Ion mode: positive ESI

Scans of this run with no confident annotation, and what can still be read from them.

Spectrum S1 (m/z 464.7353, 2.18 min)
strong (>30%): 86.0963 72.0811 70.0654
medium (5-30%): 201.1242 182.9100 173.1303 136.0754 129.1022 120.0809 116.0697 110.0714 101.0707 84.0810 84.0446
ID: Fragments with one fitting formula: 129.1022 C6H13N2O+, 120.0809 C8H10N+, 110.0714 C5H8N3+, 101.0707 C4H9N2O+, 86.0963 C5H12N+, 84.0810 C5H10N+, 84.0446 C4H6NO+, 72.0811 C4H10N+, 70.0654 C4H8N+.

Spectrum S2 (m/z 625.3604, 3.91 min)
strong (>30%): 593.3339 [C33H45N4O6+ (CH4O lost)] 468.2491 [C26H34N3O5+] 344.1737 [C19H24N2O4+•] 343.1663 [C19H23N2O4+] 301.1540 [C17H21N2O3+] 120.0810 [C8H10N+] 116.0707 [C5H10NO2+] 110.0714 [C5H8N3+] 86.0966 [C5H12N+] 70.0655 [C4H8N+]
medium (5-30%): 469.2531 467.2392 180.1024 [C10H14NO2+] 176.1077 [C11H14NO+]
ID: Likely formula C34H48N4O7 ([M+H]+, ion C34H49N4O7+). Class: Tetrapyrroles and derivatives. A better scan would help confirm this. Confidence 0.89.

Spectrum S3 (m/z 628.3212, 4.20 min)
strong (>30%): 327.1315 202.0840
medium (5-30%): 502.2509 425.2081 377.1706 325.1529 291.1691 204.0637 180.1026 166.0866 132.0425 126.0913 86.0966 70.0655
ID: Fragments with one fitting formula: 126.0913 C7H12NO+, 86.0966 C5H12N+, 70.0655 C4H8N+.

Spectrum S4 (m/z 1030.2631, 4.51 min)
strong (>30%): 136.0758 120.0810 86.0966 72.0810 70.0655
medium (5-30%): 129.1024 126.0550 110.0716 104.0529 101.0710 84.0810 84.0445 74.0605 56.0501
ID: Fragments with one fitting formula: 136.0758 C8H10NO+, 129.1024 C6H13N2O+, 126.0550 C6H8NO2+, 120.0810 C8H10N+, 110.0716 C5H8N3+, 101.0710 C4H9N2O+, 86.0966 C5H12N+, 84.0810 C5H10N+, 84.0445 C4H6NO+, 74.0605 C3H8NO+, 72.0810 C4H10N+, 70.0655 C4H8N+, 56.0501 C3H6N+.

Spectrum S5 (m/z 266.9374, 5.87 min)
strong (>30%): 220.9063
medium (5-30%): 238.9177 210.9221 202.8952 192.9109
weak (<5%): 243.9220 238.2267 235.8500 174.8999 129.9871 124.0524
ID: Reads as inorganic or metal-containing ion. Confidence 0.80.

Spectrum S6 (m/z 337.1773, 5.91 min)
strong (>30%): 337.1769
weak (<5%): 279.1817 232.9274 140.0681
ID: Composition C20H26NaO3+; not identified further. Another ion of the same compound would help confirm this.
